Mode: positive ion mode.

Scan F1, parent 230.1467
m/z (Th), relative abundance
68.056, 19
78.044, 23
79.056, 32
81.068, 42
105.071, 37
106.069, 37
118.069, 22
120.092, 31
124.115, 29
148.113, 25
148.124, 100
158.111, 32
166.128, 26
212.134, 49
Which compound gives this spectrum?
Tentative composition C12H21O4+. The selected precursor is its M+1 isotope peak. Retention 17.8 min.

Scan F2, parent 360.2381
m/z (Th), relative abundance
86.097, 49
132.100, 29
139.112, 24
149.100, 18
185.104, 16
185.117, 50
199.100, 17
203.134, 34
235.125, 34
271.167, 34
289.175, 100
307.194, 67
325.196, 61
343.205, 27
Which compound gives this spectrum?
Small ions: 86.097 C5H12N+. Commonly read as 86.097 (leucine or isoleucine immonium), though other structures fit. Retention 17.8 min.

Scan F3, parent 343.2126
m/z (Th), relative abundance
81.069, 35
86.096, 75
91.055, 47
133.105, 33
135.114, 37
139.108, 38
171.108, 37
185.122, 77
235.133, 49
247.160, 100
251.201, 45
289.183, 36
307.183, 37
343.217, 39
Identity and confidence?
Precursor loses 3 H2O to 289.183. Small ions: 91.055 C7H7+, 86.096 C5H12N+. Commonly read as 91.055 (benzyl or tropylium), 86.096 (leucine or isoleucine immonium), though other structures fit. Retention 17.8 min.

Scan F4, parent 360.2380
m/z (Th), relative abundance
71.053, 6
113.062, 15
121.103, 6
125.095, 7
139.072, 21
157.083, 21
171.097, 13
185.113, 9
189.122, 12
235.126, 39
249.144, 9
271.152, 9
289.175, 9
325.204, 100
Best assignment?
Tentative composition C18H34NO6+. This spectrum alone may not be enough to confirm it. Much of the strong signal is not assigned to this ion. Retention 17.9 min.

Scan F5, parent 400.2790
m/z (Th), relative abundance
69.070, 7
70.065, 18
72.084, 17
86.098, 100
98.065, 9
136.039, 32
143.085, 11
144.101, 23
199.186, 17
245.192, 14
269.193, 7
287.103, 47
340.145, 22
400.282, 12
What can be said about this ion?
Small ions: 86.098 C5H12N+, 70.065 C4H8N+, 69.070 C5H9+. Commonly read as 86.098 (leucine or isoleucine immonium), 70.065 (proline immonium), though other structures fit. Retention 17.9 min.

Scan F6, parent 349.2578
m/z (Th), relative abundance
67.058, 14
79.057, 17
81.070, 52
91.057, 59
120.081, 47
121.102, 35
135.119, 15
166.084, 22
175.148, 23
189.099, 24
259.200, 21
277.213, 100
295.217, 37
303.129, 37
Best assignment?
Small ions: 121.102 C9H13+, 120.081 C8H10N+, 81.070 C6H9+. Commonly read as 120.081 (phenylalanine immonium), though other structures fit. Retention 17.9 min.

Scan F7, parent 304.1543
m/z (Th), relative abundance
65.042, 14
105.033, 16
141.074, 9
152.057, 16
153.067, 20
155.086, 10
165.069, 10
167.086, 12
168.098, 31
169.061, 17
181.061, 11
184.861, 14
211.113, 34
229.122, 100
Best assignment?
Precursor loses C2H5NO2 to 229.122. Small ions: 155.086 C12H11+. Retention 18.0 min.

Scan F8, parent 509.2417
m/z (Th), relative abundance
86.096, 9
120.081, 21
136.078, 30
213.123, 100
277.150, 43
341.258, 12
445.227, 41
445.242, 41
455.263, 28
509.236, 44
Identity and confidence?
Precursor loses CH2O2 + H2O to 445.227. Small ions: 120.081 C8H10N+, 86.096 C5H12N+. Commonly read as 120.081 (phenylalanine immonium), though other structures fit. Retention 18.0 min.

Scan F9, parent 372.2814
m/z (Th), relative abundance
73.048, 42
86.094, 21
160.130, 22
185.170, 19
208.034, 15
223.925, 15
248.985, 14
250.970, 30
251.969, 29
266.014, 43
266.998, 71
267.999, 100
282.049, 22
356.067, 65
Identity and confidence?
Unassigned. Retention 18.1 min.

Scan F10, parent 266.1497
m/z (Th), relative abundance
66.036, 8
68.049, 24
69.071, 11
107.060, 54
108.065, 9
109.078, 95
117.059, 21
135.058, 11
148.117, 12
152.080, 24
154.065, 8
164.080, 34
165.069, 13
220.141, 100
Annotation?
Small ions: 69.071 C5H9+, 68.049 C4H6N+. Retention 18.1 min.

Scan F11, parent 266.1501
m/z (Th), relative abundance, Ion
66.034, 8, C4H4N+
84.082, 7, 
107.062, 27, C6H7N2+ (C7H13NO3 lost)
108.075, 7, 
109.077, 64, C6H9N2+ (C7H11NO3 lost)
134.092, 11, C4H12N3O2+ (C9H8O lost)
135.055, 18, C7H7N2O+ (C6H13NO2 lost)
149.105, 12, 
152.078, 6, 
164.083, 21, C8H10N3O+ (C5H10O2 lost)
176.082, 19, C9H10N3O+ (C4H10O2 lost)
177.095, 17, 
220.141, 100, 
266.152, 95, precursor
Identity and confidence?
Ion C13H20N3O3+, likely [M+H]+ of C13H19N3O3; structure open. Likely class: Carboxylic acids and derivatives. (p = 0.94). Retention 18.1 min.
Ranked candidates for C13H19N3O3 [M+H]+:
Cc1cc(C(=O)NC(CC(C)C)C(=O)O)nc(C)n1, p=0.39
not listed, p=0.61

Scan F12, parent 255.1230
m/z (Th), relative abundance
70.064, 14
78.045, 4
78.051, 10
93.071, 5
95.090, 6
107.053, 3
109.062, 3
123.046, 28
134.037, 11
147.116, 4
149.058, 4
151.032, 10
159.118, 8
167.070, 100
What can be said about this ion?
Small ions: 70.064 C4H8N+. Retention 18.2 min.

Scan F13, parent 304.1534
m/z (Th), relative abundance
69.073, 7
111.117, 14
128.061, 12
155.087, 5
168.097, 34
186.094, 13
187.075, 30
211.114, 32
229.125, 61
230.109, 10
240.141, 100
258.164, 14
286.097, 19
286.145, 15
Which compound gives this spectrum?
Tentative composition C17H22NO4+. Much of the strong signal is not assigned to this ion. Retention 18.2 min.

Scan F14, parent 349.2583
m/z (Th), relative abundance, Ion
65.043, 4, 
91.057, 11, 
95.083, 13, 
120.081, 5, 
133.104, 15, 
139.108, 5, 
150.121, 11, 
167.107, 12, C10H15O2+ (C8H22O4 lost)
277.222, 15, 
295.227, 100, C18H31O3+ (3 H2O lost)
Which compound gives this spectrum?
Tentative composition C18H37O6+. (p = 0.60). Retention 18.2 min.
Ranked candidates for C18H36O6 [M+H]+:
9,10,12,13-Tetrahydroxyoctadecanoic acid, CCCCCC(O)C(O)CC(O)C(O)CCCCCCCC(=O)O, p=0.39
not listed, p=0.61

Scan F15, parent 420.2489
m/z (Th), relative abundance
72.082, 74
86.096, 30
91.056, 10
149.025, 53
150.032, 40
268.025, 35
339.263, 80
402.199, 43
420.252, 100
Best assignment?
Small ions: 86.096 C5H12N+, 72.082 C4H10N+. Commonly read as 86.096 (leucine or isoleucine immonium), though other structures fit. Retention 18.2 min.

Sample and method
Source given for the study: vinegar
Mass spectrometer: Agilent 5977B,  TripleTOF5600
Material: commercial vinegar
Dataset: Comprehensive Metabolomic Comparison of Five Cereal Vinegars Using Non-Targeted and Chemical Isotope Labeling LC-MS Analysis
